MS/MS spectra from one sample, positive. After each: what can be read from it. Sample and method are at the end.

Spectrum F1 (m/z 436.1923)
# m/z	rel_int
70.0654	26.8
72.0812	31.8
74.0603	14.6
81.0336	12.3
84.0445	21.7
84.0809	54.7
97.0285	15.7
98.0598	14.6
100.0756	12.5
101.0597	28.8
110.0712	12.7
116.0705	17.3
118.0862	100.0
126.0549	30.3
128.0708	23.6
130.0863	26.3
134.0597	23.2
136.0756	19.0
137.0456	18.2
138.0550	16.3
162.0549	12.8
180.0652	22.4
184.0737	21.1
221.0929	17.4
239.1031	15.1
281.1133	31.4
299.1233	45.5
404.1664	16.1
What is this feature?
Precursor loses CH4O to 404.1664. Small ions: 118.0862 C5H12NO2+, 116.0705 C5H10NO2+, 84.0809 C5H10N+, 84.0445 C4H6NO+, 74.0603 C3H8NO+, 72.0812 C4H10N+, 70.0654 C4H8N+. Formula candidates: C17H30N3O10+ (score 0.38, explains 91%). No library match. Retention 21 s.

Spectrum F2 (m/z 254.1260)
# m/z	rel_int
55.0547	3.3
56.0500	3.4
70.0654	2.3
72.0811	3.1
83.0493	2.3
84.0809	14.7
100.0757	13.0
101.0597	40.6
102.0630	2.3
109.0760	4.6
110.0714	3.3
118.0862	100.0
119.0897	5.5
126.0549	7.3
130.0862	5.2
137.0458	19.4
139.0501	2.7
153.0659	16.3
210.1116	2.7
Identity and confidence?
Small ions: 118.0862 C5H12NO2+, 84.0809 C5H10N+. No formula scored well. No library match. Retention 21 s.

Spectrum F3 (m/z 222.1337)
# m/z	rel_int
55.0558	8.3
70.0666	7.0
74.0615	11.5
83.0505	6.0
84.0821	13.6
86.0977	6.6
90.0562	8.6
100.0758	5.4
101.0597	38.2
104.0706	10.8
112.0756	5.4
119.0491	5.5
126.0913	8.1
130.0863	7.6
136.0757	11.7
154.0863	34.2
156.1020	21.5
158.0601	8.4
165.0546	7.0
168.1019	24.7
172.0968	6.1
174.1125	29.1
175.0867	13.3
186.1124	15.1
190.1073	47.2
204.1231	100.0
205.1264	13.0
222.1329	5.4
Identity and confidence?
Ion formula probably C9H20NO5+. Retention 22 s.
Peaks:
- 100.0758 = C5H10NO+
- 101.0597 = C5H9O2+
- 104.0706 = C4H10NO2+
- 112.0756 = C6H10NO+
- 119.0491 = C8H7O+
- 126.0913 = C7H12NO+
- 130.0863 = C6H12NO2+
- 136.0757 = C8H10NO+
- 154.0863 = C8H12NO2+
- 156.1020 = C8H14NO2+
- 168.1019 = C9H14NO2+
- 172.0968 = C8H14NO3+
- 174.1125 = C8H16NO3+
- 186.1124 = C9H16NO3+
- 190.1073 = C8H16NO4+
- 204.1231 = C9H18NO4+
- 222.1329 = C9H20NO5+ (precursor)

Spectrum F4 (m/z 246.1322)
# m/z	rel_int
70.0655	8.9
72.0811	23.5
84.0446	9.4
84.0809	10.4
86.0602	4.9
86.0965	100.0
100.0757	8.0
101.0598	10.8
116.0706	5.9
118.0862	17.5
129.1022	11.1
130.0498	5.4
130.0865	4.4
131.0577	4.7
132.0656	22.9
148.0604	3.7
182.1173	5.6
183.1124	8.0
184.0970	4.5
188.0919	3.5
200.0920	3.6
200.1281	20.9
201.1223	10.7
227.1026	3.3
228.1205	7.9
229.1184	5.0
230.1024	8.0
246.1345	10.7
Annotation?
C11H20NO5+; most likely C11H19NO5 as [M+H]+. No structure assigned. Retention 25 s.
Structure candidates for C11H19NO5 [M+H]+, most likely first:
- CC(C)CC(C(=O)O)N1CC(O)CC1C(=O)O: 11%
- none of these: 89%
Peaks:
- 70.0655 = C4H8N+
- 72.0811 = C4H10N+
- 84.0446 = C4H6NO+
- 84.0809 = C5H10N+
- 86.0602 = C4H8NO+
- 86.0965 = C5H12N+
- 100.0757 = C5H10NO+
- 101.0598 = C5H9O2+
- 116.0706 = C5H10NO2+
- 118.0862 = C5H12NO2+
- 130.0498 = C5H8NO3+
- 130.0865 = C6H12NO2+
- 132.0656 = C5H10NO3+
- 182.1173 = C10H16NO2+
- 184.0970 = C9H14NO3+
- 200.1281 = C10H18NO3+
- 230.1024 = C10H16NO5+
- 246.1345 = C11H20NO5+ (precursor)

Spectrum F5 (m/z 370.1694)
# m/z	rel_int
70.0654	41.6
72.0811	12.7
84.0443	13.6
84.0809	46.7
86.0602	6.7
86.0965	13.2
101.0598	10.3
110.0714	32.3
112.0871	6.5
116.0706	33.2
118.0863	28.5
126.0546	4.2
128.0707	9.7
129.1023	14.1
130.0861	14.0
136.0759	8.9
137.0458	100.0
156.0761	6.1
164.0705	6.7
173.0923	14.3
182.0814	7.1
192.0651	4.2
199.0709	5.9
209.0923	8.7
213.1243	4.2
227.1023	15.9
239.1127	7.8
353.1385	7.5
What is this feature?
Small ions: 156.0761 C6H10N3O2+, 118.0863 C5H12NO2+, 116.0706 C5H10NO2+, 86.0965 C5H12N+, 86.0602 C4H8NO+, 84.0809 C5H10N+, 84.0443 C4H6NO+, 72.0811 C4H10N+, 70.0654 C4H8N+. No formula scored well. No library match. Retention 28 s.

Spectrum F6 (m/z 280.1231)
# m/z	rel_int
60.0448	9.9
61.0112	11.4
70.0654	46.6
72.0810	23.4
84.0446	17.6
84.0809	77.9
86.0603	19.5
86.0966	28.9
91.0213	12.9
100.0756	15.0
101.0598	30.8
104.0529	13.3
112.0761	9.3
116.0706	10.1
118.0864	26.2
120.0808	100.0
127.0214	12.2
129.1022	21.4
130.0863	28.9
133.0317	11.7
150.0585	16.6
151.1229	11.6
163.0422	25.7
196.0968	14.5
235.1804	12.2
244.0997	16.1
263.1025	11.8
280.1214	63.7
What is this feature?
Small ions: 151.1229 C9H15N2+, 118.0864 C5H12NO2+, 116.0706 C5H10NO2+, 112.0761 C6H10NO+, 86.0966 C5H12N+, 86.0603 C4H8NO+, 84.0809 C5H10N+, 84.0446 C4H6NO+, 72.0810 C4H10N+, 70.0654 C4H8N+, 60.0448 C2H6NO+. No formula scored well. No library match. Retention 29 s.

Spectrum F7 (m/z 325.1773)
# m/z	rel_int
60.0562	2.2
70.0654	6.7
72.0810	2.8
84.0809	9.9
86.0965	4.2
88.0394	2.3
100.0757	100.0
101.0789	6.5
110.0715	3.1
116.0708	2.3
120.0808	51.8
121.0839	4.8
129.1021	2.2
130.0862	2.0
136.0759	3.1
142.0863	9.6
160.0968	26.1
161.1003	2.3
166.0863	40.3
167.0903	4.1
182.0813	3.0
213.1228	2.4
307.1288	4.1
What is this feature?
Ion formula probably C16H25N2O5+. This spectrum alone may not be enough to confirm it. Retention 33 s.
Peaks:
- 70.0654 = C4H8N+
- 84.0809 = C5H10N+
- 86.0965 = C5H12N+
- 100.0757 = C5H10NO+
- 120.0808 = C8H10N+
- 142.0863 = C7H12NO2+
- 160.0968 = C7H14NO3+
- 166.0863 = C9H12NO2+

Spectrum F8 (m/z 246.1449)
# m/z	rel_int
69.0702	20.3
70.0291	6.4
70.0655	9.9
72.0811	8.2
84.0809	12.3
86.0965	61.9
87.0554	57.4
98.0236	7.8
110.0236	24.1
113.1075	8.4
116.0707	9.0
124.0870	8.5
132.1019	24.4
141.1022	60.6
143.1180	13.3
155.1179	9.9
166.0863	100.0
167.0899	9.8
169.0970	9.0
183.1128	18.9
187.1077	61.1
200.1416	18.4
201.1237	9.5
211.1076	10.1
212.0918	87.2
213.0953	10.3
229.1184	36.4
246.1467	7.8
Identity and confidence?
Tentatively Asn-Leu, CC(C)CC(NC(=O)C(N)CC(N)=O)C(=O)O or a related isomer (C10H19N3O4, [M+H]+). Class: Carboxylic acids and derivatives. Retention 36 s.
Structure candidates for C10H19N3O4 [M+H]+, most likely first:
- Asn-Leu, CC(C)CC(NC(=O)C(N)CC(N)=O)C(=O)O: 40%
- Asparaginyl-Isoleucine, CCC(C)C(NC(=O)C(N)CC(N)=O)C(=O)O: 5%
- none of these: 55%
Peaks:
- 69.0702 = C5H9+
- 70.0291 = C3H4NO+
- 70.0655 = C4H8N+
- 72.0811 = C4H10N+
- 84.0809 = C5H10N+
- 86.0965 = C5H12N+
- 87.0554 = C3H7N2O+
- 98.0236 = C4H4NO2+
- 110.0236 = C5H4NO2+
- 113.1075 = C6H13N2+
- 116.0707 = C5H10NO2+
- 124.0870 = C6H10N3+
- 132.1019 = C6H14NO2+
- 141.1022 = C7H13N2O+
- 143.1180 = C7H15N2O+
- 155.1179 = C8H15N2O+
- 166.0863 = C9H12NO2+
- 169.0970 = C8H13N2O2+
- 183.1128 = C9H15N2O2+
- 187.1077 = C8H15N2O3+
- 201.1237 = C9H17N2O3+
- 211.1076 = C10H15N2O3+
- 229.1184 = C10H17N2O4+
- 246.1467 = C10H20N3O4+ (precursor)

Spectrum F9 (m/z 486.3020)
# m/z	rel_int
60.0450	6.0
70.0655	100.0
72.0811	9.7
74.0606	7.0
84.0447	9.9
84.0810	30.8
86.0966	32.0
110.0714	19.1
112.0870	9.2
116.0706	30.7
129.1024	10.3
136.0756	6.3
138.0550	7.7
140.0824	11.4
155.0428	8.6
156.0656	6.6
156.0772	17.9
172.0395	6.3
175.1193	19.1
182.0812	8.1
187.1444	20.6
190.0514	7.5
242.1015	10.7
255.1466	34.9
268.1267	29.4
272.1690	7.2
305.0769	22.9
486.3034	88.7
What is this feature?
C21H40N7O6+; most likely C21H39N7O6 as [M+H]+. No structure assigned. This scan alone may not settle the call. Retention 38 s.
Peaks:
- 60.0450 = C2H6NO+
- 70.0655 = C4H8N+
- 72.0811 = C4H10N+
- 74.0606 = C3H8NO+
- 84.0447 = C4H6NO+
- 84.0810 = C5H10N+
- 86.0966 = C5H12N+
- 110.0714 = C5H8N3+
- 112.0870 = C5H10N3+
- 116.0706 = C5H10NO2+
- 129.1024 = C6H13N2O+
- 136.0756 = C8H10NO+
- 138.0550 = C7H8NO2+
- 140.0824 = C6H10N3O+
- 156.0656 = C7H10NO3+
- 156.0772 = C6H10N3O2+
- 172.0395 = C10H6NO2+
- 175.1193 = C6H15N4O2+
- 182.0812 = C9H12NO3+
- 187.1444 = C9H19N2O2+
- 242.1015 = C11H16NO5+
- 268.1267 = C7H18N5O6+
- 486.3034 = C21H40N7O6+ (precursor)

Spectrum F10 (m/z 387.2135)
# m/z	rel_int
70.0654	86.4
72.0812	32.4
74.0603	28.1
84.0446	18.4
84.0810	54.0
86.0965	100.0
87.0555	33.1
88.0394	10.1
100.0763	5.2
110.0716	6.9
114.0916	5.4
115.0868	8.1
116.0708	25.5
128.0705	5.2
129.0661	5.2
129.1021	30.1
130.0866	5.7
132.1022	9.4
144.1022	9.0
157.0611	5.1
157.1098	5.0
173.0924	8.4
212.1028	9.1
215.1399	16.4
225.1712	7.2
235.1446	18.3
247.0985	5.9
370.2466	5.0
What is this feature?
Small ions: 132.1022 C6H14NO2+, 130.0866 C6H12NO2+, 116.0708 C5H10NO2+, 115.0868 C5H11N2O+, 114.0916 C6H12NO+, 100.0763 C5H10NO+, 88.0394 C3H6NO2+, 87.0555 C3H7N2O+, 86.0965 C5H12N+, 84.0810 C5H10N+, 84.0446 C4H6NO+, 74.0603 C3H8NO+, 72.0812 C4H10N+, 70.0654 C4H8N+. Formula candidates: C18H31N2O7+ (score 0.13, explains 94%). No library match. Retention 43 s.

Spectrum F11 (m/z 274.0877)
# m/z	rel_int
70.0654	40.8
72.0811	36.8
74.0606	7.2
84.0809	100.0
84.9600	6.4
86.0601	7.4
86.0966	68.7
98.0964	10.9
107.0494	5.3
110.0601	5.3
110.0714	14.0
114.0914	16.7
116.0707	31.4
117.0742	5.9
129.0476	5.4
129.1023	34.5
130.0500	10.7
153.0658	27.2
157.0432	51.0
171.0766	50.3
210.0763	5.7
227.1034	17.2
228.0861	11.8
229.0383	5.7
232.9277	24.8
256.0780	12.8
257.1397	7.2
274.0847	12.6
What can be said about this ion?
Ion formula probably C18H12NO2+. This scan alone may not settle the call. Retention 45 s.

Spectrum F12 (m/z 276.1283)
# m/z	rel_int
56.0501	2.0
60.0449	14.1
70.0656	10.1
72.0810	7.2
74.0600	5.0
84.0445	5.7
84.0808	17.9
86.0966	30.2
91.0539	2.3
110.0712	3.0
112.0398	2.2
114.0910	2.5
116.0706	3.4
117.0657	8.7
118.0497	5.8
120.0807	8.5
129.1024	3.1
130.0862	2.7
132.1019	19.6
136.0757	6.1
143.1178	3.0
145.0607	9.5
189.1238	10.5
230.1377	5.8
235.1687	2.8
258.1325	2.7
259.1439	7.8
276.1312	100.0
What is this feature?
Small ions: 145.0607 C5H9N2O3+, 117.0657 C4H9N2O2+, 116.0706 C5H10NO2+, 112.0398 C5H6NO2+, 86.0966 C5H12N+, 84.0808 C5H10N+, 84.0445 C4H6NO+, 74.0600 C3H8NO+, 72.0810 C4H10N+, 70.0656 C4H8N+, 60.0449 C2H6NO+, 56.0501 C3H6N+. No formula scored well. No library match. Retention 45 s.

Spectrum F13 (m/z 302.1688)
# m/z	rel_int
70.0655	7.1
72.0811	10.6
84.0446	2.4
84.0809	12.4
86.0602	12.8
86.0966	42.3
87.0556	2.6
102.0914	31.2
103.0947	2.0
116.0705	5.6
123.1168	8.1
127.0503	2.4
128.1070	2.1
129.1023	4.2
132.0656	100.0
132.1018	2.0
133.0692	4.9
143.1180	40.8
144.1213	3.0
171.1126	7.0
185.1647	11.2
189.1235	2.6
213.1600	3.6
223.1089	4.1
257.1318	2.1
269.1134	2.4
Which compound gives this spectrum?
Small ions: 132.0656 C5H10NO3+, 123.1168 C9H15+, 116.0705 C5H10NO2+, 86.0966 C5H12N+, 86.0602 C4H8NO+, 84.0809 C5H10N+, 72.0811 C4H10N+, 70.0655 C4H8N+. No formula scored well. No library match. Retention 45 s.

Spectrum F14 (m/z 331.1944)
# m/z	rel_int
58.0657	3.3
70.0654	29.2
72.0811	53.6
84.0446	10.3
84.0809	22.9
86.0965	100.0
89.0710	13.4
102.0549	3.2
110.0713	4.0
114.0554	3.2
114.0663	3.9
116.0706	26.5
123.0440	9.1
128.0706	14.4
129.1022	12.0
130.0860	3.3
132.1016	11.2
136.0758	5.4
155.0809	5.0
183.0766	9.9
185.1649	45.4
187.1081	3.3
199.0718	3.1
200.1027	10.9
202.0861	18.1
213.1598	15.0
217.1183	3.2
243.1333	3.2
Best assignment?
C14H27N4O5+; most likely C14H26N4O5 as [M+H]+. No structure assigned. Retention 58 s.
Structure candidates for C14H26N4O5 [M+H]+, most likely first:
- Gln-Ala-Ile, CCC(C)C(NC(=O)C(C)NC(=O)C(N)CCC(N)=O)C(=O)O: 6%
- Gln-Ala-Leu, CC(C)CC(NC(=O)C(C)NC(=O)C(N)CCC(N)=O)C(=O)O: 5%
- none of these: 89%
Peaks:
- 70.0654 = C4H8N+
- 72.0811 = C4H10N+
- 84.0446 = C4H6NO+
- 84.0809 = C5H10N+
- 86.0965 = C5H12N+
- 89.0710 = C3H9N2O+
- 116.0706 = C5H10NO2+
- 123.0440 = C7H7O2+
- 128.0706 = C6H10NO2+
- 129.1022 = C6H13N2O+
- 132.1016 = C6H14NO2+
- 136.0758 = C8H10NO+
- 155.0809 = C7H11N2O2+
- 183.0766 = C8H11N2O3+
- 185.1649 = C10H21N2O+
- 200.1027 = C8H14N3O3+
- 202.0861 = C12H12NO2+
- 213.1598 = C11H21N2O2+

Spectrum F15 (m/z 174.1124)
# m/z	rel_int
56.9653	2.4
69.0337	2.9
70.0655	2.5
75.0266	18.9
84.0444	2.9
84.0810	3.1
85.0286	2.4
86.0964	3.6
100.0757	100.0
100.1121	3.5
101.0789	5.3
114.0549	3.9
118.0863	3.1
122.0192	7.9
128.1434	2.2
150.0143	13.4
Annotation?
C8H16NO3+; most likely C8H15NO3 as [M+H]+. No structure assigned. Retention 62 s.
Peaks:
- 100.0757 = C5H10NO+

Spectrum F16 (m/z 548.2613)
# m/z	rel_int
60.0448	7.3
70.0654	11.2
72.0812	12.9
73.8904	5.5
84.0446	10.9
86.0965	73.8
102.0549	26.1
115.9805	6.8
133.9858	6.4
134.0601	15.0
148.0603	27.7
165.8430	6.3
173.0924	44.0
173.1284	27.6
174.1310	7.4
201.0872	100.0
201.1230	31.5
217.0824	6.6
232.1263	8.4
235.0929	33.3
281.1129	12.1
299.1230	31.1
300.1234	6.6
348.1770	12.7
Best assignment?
Small ions: 102.0549 C4H8NO2+, 86.0965 C5H12N+, 84.0446 C4H6NO+, 72.0812 C4H10N+, 70.0654 C4H8N+, 60.0448 C2H6NO+. No formula scored well. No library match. Retention 63 s.

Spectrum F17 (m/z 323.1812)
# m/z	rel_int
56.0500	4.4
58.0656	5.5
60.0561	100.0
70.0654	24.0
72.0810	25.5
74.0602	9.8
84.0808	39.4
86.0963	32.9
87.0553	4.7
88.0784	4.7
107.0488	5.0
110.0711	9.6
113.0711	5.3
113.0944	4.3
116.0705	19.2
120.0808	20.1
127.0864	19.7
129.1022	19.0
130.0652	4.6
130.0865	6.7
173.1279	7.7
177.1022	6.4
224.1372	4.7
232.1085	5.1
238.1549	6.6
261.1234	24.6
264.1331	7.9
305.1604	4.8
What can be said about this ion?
Ion formula probably C13H27N2O7+. Another ion of the same compound would help confirm this. Retention 64 s.
Peaks:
- 56.0500 = C3H6N+
- 58.0656 = C3H8N+
- 70.0654 = C4H8N+
- 72.0810 = C4H10N+
- 74.0602 = C3H8NO+
- 84.0808 = C5H10N+
- 86.0963 = C5H12N+
- 87.0553 = C3H7N2O+
- 107.0488 = C7H7O+
- 113.0711 = C5H9N2O+
- 116.0705 = C5H10NO2+
- 120.0808 = C8H10N+
- 127.0864 = C6H11N2O+
- 129.1022 = C6H13N2O+
- 130.0652 = C9H8N+
- 130.0865 = C6H12NO2+
- 173.1279 = C8H17N2O2+
- 177.1022 = C10H13N2O+

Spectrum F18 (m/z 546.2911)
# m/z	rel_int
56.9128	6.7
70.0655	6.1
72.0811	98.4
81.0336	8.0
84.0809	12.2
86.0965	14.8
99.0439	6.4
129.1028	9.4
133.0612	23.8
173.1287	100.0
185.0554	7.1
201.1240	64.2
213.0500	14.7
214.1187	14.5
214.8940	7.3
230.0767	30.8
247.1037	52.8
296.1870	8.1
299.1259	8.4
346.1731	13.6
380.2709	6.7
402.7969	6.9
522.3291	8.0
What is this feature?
Ion formula probably C22H40N7O9+. This scan alone may not settle the call. Retention 70 s.
Peaks:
- 70.0655 = C4H8N+
- 72.0811 = C4H10N+
- 81.0336 = C5H5O+
- 84.0809 = C5H10N+
- 86.0965 = C5H12N+
- 99.0439 = C5H7O2+
- 129.1028 = C6H13N2O+
- 133.0612 = C4H9N2O3+
- 173.1287 = C8H17N2O2+
- 185.0554 = C7H9N2O4+
- 201.1240 = C9H17N2O3+
- 213.0500 = C8H9N2O5+
- 214.1187 = C9H16N3O3+
- 230.0767 = C8H12N3O5+
- 247.1037 = C8H15N4O5+
- 299.1259 = C14H15N6O2+
- 346.1731 = C13H24N5O6+

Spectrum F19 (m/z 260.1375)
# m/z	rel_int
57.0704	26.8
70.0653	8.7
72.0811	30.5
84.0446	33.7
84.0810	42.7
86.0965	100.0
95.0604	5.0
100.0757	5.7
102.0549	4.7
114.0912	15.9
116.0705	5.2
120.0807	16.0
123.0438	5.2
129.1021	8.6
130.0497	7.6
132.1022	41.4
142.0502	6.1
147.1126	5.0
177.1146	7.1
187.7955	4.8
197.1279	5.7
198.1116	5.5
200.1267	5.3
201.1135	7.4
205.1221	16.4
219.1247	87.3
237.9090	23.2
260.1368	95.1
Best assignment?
C12H19N3NaO2+; most likely C12H19N3O2 as [M+Na]+. No structure assigned. Another ion of the same compound would help confirm this. Retention 74 s.
Peaks:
- 57.0704 = C4H9+
- 70.0653 = C4H8N+
- 72.0811 = C4H10N+
- 84.0446 = C4H6NO+
- 84.0810 = C5H10N+
- 86.0965 = C5H12N+
- 95.0604 = C5H7N2+
- 100.0757 = C5H10NO+
- 102.0549 = C4H8NO2+
- 114.0912 = C6H12NO+
- 116.0705 = C5H10NO2+
- 120.0807 = C8H10N+
- 123.0438 = C7H7O2+
- 129.1021 = C6H13N2O+
- 132.1022 = C6H14NO2+
- 147.1126 = C6H15N2O2+
- 197.1279 = C10H17N2O2+
- 205.1221 = C11H15N3O+•
- 260.1368 = C12H19N3NaO2+ (precursor)

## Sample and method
Source: Mus musculus
Mass spectrometer: Q Exactive
Study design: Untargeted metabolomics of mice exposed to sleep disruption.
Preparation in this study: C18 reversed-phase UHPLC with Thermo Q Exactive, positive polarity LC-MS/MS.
Treatment: sleep disruption (group not specified)
Strain: C57BL/6N
Method: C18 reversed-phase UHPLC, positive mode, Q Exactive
Title: ONR MouseStudy
MassIVE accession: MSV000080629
